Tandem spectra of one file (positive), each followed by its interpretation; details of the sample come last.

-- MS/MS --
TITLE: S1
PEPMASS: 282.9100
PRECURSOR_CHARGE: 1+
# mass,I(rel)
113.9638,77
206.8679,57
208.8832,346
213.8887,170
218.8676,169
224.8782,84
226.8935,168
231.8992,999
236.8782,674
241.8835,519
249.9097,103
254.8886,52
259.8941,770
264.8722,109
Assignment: Likely inorganic or metal-containing ion. Retention 4 s.

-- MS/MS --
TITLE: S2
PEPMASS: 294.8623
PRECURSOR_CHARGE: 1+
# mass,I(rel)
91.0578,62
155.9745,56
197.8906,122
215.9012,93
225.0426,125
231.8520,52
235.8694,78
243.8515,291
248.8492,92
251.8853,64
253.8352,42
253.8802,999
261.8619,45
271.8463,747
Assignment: Likely inorganic or metal-containing ion. Retention 6 s.

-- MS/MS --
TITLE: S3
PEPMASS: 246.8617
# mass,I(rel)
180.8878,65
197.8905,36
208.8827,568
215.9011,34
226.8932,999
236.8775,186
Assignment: Likely inorganic or metal-containing ion. Retention 8 s.

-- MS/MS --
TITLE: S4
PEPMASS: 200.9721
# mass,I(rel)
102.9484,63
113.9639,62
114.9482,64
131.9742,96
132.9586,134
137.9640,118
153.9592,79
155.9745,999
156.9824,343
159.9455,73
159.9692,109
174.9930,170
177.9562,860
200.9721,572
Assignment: Likely inorganic or metal-containing ion. Retention 9 s.

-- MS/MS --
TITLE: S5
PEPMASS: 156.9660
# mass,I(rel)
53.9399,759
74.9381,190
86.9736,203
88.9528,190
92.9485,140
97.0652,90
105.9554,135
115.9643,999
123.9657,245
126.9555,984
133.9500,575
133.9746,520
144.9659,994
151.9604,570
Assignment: Likely inorganic or metal-containing ion. Retention 24 s.

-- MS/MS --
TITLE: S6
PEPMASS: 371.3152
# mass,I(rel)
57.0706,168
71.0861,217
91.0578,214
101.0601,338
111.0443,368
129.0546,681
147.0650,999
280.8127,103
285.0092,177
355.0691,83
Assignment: Tentatively Di(2-ethylhexyl) adipate, CCCCC(CC)COC(=O)CCCCC(=O)OCC(CC)CCCC (C22H42O4, [M+H]+). Retention 27 s.
Candidates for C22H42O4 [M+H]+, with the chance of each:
- 64% Di(2-ethylhexyl) adipate, CCCCC(CC)COC(=O)CCCCC(=O)OCC(CC)CCCC
- 8% Dioctyl adipate, CCCCCCCCOC(=O)CCCCC(=O)OCCCCCCCC
- 28% not listed
Peak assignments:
- 57.0706: C4H9+
- 71.0861: C5H11+
- 101.0601: C5H9O2+
- 111.0443: C6H7O2+
- 129.0546: C6H9O3+
- 147.0650: C6H11O4+

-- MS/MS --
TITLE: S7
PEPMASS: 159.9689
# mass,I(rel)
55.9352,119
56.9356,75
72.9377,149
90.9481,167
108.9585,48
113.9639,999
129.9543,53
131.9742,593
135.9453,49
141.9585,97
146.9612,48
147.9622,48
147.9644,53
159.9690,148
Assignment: Likely inorganic or metal-containing ion. Retention 28 s.

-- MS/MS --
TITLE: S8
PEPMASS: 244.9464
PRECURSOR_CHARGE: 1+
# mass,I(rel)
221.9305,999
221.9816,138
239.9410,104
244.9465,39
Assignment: Likely inorganic or metal-containing ion. Retention 29 s.

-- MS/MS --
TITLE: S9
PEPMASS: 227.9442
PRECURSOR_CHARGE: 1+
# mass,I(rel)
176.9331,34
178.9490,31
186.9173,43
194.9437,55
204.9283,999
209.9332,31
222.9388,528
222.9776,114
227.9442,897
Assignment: Likely inorganic or metal-containing ion. Retention 30 s.

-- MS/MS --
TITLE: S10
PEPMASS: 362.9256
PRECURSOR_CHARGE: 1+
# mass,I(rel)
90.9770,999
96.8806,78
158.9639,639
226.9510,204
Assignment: Likely inorganic or metal-containing ion. Retention 34 s.

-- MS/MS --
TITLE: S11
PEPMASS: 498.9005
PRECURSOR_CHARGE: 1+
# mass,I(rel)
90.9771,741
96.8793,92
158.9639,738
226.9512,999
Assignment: Likely salt cluster ion: C7H3O10F6Na6+. Retention 35 s.

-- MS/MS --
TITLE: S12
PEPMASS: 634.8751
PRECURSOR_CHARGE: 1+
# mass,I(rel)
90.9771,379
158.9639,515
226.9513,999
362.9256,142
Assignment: Likely inorganic or metal-containing ion. Retention 35 s.

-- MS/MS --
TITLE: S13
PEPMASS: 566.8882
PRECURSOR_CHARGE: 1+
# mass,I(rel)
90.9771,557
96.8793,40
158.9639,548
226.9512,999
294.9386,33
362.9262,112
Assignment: Likely inorganic or metal-containing ion. Retention 36 s.

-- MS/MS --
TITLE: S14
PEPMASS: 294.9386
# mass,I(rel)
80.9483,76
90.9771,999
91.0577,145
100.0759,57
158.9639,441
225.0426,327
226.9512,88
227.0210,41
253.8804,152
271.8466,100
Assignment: Likely salt cluster ion: C4O4F6Na3+. Retention 36 s.

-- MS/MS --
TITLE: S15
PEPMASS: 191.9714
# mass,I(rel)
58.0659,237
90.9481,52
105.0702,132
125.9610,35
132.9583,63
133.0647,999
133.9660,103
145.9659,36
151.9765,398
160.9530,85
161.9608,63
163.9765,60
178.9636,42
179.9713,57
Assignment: Likely inorganic or metal-containing ion. Retention 39 s.

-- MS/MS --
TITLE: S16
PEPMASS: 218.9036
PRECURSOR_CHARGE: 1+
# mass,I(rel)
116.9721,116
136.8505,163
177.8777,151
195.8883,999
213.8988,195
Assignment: Likely inorganic or metal-containing ion. Retention 41 s.

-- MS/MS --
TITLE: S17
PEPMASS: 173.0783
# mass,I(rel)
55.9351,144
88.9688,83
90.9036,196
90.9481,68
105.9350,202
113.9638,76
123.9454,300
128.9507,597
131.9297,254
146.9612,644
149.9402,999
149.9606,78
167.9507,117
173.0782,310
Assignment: Likely inorganic or metal-containing ion. Retention 42 s.

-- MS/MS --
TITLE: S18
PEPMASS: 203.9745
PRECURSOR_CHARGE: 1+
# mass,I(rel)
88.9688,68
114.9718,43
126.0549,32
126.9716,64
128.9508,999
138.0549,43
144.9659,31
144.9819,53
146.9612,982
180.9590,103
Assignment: Likely inorganic or metal-containing ion. Retention 42 s.

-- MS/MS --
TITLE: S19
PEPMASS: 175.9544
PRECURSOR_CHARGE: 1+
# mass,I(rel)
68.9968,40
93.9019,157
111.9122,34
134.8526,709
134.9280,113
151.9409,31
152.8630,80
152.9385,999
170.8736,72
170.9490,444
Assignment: Likely inorganic or metal-containing ion. Retention 43 s.

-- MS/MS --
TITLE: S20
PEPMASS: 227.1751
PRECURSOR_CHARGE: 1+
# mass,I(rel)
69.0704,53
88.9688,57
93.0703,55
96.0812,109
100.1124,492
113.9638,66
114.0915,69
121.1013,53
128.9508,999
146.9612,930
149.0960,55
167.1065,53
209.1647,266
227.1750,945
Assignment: Ion formula probably C12H23N2O2+. The call may need more than this one scan. Retention 43 s.

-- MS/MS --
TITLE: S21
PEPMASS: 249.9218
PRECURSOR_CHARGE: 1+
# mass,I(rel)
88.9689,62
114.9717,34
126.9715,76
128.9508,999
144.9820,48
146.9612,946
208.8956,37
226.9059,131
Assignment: Likely inorganic or metal-containing ion. Retention 43 s.

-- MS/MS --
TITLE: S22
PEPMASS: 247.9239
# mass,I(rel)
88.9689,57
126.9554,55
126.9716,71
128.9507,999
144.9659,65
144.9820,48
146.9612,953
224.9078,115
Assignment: Likely inorganic or metal-containing ion. Retention 43 s.

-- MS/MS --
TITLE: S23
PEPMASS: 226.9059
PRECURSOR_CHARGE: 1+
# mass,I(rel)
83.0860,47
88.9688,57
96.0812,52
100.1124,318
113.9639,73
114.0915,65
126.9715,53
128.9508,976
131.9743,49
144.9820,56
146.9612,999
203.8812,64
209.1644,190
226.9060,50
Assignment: No confident match or formula. Retention 44 s.

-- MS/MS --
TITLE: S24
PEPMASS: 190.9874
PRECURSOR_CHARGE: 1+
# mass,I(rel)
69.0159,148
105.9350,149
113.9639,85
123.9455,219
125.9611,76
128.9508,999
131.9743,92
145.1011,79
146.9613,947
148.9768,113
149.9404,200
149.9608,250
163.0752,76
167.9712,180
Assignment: Likely inorganic or metal-containing ion. Retention 45 s.

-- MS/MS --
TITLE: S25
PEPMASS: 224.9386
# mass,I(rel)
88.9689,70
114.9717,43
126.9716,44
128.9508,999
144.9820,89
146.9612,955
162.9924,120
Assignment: Likely inorganic or metal-containing ion. Retention 45 s.

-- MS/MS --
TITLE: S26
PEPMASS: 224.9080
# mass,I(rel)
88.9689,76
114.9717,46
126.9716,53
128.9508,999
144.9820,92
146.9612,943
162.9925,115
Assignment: Likely inorganic or metal-containing ion. Retention 45 s.

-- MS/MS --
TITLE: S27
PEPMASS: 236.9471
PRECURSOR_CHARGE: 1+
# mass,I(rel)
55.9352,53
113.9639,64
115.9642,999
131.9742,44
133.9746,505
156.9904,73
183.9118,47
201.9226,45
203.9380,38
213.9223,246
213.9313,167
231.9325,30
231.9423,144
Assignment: Likely inorganic or metal-containing ion. Retention 46 s.

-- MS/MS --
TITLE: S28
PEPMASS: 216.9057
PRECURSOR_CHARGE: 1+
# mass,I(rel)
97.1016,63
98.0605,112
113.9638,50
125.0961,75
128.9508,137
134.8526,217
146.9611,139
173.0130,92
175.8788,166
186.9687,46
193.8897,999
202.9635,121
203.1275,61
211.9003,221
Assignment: Likely inorganic or metal-containing ion. This scan alone may not settle the call. Retention 47 s.

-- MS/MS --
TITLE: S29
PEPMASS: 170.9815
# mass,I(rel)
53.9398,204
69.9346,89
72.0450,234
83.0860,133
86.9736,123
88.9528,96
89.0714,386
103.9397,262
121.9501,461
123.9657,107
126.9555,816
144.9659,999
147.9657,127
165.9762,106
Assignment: Likely inorganic or metal-containing ion. Retention 49 s.

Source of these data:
MS platform: QExactive+
Study design: Interlaboratory ring trial of non-targeted LC-MS/MS of dissolved organic matter (DOM). Seawater DOM extract was mixed with different amounts of Synechococcus algal extract and spiked with standards, and this data set comes from one laboratory. The design supports comparing sample types with differing algal extract proportions.
Run type: blank
Dataset: DOM LCMS Interlab Ring Trial - Lab 9
